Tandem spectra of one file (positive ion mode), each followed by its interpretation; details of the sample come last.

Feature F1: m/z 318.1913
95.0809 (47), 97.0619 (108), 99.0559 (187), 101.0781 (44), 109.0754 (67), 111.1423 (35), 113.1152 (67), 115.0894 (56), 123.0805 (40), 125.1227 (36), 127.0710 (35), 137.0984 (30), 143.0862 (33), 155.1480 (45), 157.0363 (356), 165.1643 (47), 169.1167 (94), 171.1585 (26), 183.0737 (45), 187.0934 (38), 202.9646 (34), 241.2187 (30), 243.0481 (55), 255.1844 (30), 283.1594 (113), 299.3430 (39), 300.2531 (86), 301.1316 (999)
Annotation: Ion formula C15H28NO6+; adduct and structure open. This scan alone may not settle the call. Some main peaks are unassigned, so the spectrum may be mixed. Retention 8.6 min.

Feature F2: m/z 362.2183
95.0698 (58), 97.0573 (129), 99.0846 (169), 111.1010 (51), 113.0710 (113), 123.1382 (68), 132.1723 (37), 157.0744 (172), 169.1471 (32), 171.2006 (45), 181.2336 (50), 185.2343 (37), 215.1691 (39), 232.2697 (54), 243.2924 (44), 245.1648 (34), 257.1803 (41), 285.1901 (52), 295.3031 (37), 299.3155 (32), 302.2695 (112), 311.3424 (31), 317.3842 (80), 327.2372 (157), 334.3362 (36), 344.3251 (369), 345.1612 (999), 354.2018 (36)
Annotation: Ion formula C17H32NO7+; adduct and structure open. This scan alone may not settle the call. Retention 8.9 min.

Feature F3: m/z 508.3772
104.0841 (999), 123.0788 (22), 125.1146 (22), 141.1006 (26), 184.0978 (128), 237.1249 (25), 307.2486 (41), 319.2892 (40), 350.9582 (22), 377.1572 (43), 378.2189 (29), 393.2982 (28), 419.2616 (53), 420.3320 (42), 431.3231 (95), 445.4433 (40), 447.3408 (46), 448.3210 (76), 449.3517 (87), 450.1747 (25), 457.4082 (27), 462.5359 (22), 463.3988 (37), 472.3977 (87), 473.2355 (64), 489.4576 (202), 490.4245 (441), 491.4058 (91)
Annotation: Best ion formula, uncertain: C26H55NO6P+. (p = 0.55). Retention 8.4 min.
Peak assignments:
m/z 448.3210 C23H47NO5P+ (C3H8O lost)
m/z 184.0978 C9H14NO3+

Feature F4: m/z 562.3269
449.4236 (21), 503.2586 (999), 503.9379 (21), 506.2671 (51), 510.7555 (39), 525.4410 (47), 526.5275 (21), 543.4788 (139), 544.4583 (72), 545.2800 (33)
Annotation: Ion formula C26H54KNO7P+; adduct and structure open. This scan alone may not settle the call. Some main peaks are unassigned, so the spectrum may be mixed. Retention 9.2 min.

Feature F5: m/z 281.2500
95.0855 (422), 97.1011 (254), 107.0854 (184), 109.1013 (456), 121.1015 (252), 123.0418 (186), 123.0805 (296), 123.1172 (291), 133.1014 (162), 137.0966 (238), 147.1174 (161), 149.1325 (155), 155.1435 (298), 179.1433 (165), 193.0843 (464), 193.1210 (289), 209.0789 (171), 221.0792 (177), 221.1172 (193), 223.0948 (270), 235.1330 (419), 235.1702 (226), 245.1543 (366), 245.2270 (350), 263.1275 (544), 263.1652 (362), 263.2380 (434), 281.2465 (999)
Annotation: Best ion formula, uncertain: C18H33O2+. (p = 0.70). Retention 9.6 min.
Peak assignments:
m/z 281.2465 C18H33O2+ (precursor)
m/z 263.2380 C18H31O+ (H2O lost)
m/z 245.2270 C18H29+ (2 H2O lost)
m/z 179.1433 C12H19O+
m/z 155.1435 C10H19O+
m/z 149.1325 C11H17+
m/z 147.1174 C11H15+
m/z 137.0966 C9H13O+
m/z 133.1014 C10H13+
m/z 123.1172 C9H15+
m/z 123.0805 C8H11O+
m/z 121.1015 C9H13+
m/z 109.1013 C8H13+
m/z 107.0854 C8H11+
m/z 97.1011 C7H13+
m/z 95.0855 C7H11+

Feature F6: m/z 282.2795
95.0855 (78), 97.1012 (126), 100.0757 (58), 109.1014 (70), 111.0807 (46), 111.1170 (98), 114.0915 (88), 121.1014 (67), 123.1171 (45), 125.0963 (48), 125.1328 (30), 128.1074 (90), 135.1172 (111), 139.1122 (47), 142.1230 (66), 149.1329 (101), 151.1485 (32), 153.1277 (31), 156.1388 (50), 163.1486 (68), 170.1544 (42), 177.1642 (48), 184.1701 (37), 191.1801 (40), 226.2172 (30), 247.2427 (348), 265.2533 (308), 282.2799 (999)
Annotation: Tentatively the lipid FA 18:1 amide (C18H35NO, [M+H]+). (p = 0.53). Retention 9.6 min.
Peak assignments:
m/z 282.2799 C18H36NO+ (precursor)
m/z 265.2533 C18H33O+ (NH3 lost)
m/z 247.2427 C18H31+ (H2O + NH3 lost)
m/z 226.2172 C14H28NO+ (C4H8 lost)
m/z 184.1701 C11H22NO+ (C7H14 lost)
m/z 170.1544 C10H20NO+
m/z 156.1388 C9H18NO+
m/z 153.1277 C10H17O+
m/z 151.1485 C11H19+
m/z 149.1329 C11H17+
m/z 142.1230 C8H16NO+
m/z 139.1122 C9H15O+
m/z 135.1172 C10H15+
m/z 128.1074 C7H14NO+
m/z 125.1328 C9H17+
m/z 125.0963 C8H13O+
m/z 123.1171 C9H15+
m/z 121.1014 C9H13+
m/z 114.0915 C6H12NO+
m/z 111.1170 C8H15+
m/z 111.0807 C7H11O+
m/z 109.1014 C8H13+
m/z 100.0757 C5H10NO+
m/z 97.1012 C7H13+
m/z 95.0855 C7H11+

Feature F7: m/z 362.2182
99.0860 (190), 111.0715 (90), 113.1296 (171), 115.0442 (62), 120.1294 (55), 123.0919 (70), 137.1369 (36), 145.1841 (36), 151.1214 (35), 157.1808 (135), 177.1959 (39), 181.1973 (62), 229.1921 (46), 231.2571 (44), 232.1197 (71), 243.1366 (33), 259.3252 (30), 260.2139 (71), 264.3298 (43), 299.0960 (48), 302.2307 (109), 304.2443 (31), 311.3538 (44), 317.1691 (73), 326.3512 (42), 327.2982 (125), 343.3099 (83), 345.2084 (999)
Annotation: Ion formula C17H32NO7+; adduct and structure open. This scan alone may not settle the call. Retention 8.1 min.

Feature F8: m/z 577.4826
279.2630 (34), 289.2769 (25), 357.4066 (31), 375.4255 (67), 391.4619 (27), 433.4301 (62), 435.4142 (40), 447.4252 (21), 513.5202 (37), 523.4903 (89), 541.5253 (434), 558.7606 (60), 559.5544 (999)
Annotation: Ion formula C36H65O5+; adduct and structure open. This scan alone may not settle the call. Some main peaks are unassigned, so the spectrum may be mixed. Retention 8.6 min.

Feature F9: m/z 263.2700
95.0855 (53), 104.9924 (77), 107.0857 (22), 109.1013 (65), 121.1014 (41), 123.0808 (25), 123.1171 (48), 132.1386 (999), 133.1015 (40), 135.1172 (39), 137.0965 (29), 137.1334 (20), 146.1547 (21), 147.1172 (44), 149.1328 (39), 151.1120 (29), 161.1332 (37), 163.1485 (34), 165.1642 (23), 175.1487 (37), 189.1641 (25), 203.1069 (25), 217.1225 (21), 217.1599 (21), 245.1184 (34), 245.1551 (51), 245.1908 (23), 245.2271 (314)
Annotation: Best ion formula, uncertain: C14H35N2O2+. (p = 0.74). Retention 9.5 min.
Peak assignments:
m/z 132.1386 C7H18NO+
m/z 123.1171 C9H15+
m/z 121.1014 C9H13+
m/z 109.1013 C8H13+
m/z 95.0855 C7H11+

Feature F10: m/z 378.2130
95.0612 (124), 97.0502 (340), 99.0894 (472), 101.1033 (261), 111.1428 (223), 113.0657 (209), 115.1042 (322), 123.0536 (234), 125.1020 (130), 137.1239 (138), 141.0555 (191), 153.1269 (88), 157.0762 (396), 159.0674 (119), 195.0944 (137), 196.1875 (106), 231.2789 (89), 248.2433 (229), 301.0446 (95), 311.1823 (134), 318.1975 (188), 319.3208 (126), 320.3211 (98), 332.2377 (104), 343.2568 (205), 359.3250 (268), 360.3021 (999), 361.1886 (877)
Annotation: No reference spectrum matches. No formula scored well. Small ions: 157.0762 C10H9N2+, 141.0555 C7H9O3+, 95.0612 C5H7N2+. Retention 8.8 min.

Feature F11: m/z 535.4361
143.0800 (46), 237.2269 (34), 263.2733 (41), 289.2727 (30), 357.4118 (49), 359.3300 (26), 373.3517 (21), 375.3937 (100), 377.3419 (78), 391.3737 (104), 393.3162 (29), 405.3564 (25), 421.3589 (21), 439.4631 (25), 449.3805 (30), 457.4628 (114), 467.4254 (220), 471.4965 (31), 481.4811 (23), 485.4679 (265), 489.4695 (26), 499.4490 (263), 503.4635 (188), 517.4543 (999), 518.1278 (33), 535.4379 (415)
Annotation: Best ion formula, uncertain: C33H59O5+. This scan alone may not settle the call. Some main peaks are unassigned, so the spectrum may be mixed. Retention 9.6 min.

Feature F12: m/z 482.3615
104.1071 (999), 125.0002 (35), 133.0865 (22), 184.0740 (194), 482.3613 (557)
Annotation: Probably LPC O-16:0, C24H52NO6P, as [M+H]+. (p = 0.84). Retention 8.4 min.
Peak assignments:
m/z 482.3613 C24H53NO6P+ (precursor)
m/z 184.0740 C5H15NO4P+
m/z 104.1071 C5H14NO+

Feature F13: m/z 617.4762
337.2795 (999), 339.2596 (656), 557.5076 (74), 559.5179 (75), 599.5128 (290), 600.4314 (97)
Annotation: Best ion formula, uncertain: C36H66NaO6+. Another ion of the same compound would help confirm this. Retention 8.7 min.

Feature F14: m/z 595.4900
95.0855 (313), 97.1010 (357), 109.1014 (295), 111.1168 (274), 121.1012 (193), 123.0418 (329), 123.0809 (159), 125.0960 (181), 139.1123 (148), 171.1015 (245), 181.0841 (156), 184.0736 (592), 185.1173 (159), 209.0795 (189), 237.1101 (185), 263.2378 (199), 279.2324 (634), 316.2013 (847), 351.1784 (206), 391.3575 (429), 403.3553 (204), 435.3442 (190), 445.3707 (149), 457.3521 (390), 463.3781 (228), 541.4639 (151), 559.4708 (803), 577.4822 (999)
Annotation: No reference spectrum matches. Candidate ion formulas, none certain: C31H67N2O8+ 0.40; C34H68NaO6+ 0.09. Mass differences fit 2 H2O to 559.4708. Small ions: 139.1123 C9H15O+, 123.0809 C8H11O+, 121.1012 C9H13+, 111.1168 C8H15+, 109.1014 C8H13+, 97.1010 C7H13+, 95.0855 C7H11+. Retention 8.7 min.

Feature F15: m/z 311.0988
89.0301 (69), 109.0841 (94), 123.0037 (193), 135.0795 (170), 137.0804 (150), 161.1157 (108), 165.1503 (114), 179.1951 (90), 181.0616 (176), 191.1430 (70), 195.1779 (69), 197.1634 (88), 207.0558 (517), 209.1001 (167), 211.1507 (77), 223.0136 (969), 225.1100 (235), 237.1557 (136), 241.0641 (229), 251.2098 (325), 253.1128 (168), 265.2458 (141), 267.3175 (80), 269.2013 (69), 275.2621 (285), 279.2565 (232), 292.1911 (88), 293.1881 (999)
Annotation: Reads as siloxane background ion. This scan alone may not settle the call. (p = 0.93). Retention 8.4 min.

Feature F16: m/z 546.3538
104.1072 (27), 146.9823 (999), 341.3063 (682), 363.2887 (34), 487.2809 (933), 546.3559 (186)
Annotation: Probably LPC 18:0, C26H54NO7P, as [M+Na]+. (p = 0.74). Retention 8.8 min.
Peak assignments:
m/z 546.3559 C26H54NNaO7P+ (precursor)
m/z 487.2809 C23H45NaO7P+ (C3H9N lost)
m/z 341.3063 C21H41O3+
m/z 146.9823 C2H5NaO4P+

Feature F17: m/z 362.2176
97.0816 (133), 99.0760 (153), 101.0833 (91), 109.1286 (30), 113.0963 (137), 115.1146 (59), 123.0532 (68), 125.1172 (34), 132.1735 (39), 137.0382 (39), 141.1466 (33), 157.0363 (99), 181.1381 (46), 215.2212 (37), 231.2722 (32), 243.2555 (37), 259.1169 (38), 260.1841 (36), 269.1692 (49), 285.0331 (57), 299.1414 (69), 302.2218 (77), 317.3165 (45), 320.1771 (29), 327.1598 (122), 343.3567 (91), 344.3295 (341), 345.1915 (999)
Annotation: C17H32NO7+; most likely C17H28O7 as [M+NH4]+. No structure assigned. This scan alone may not settle the call. (p = 0.75). Retention 9.3 min.
Peak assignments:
m/z 345.1915 C17H29O7+ (NH3 lost)
m/z 113.0963 C7H13O+

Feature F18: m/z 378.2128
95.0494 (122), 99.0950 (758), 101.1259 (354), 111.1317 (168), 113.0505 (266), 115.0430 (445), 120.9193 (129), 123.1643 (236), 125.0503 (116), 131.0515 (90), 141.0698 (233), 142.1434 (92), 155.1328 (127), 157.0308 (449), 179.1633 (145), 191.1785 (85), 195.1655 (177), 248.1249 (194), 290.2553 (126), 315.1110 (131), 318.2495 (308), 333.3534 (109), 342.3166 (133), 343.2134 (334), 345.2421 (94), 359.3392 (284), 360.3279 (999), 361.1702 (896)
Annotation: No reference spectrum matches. No formula scored well. Small ions: 141.0698 C11H9+, 95.0494 C6H7O+. Retention 9.6 min.

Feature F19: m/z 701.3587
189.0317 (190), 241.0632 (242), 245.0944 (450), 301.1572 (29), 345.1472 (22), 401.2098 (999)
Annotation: Best ion formula, uncertain: C35H59O10P2+. (p = 0.75). Retention 8.6 min.
Peak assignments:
m/z 401.2098 C20H34O6P+
m/z 245.0944 C11H18O4P+
m/z 241.0632 C11H14O4P+
m/z 189.0317 C7H10O4P+

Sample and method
Sample origin: Homo sapiens
Acquired on: LTQ Velos ETD
Sample: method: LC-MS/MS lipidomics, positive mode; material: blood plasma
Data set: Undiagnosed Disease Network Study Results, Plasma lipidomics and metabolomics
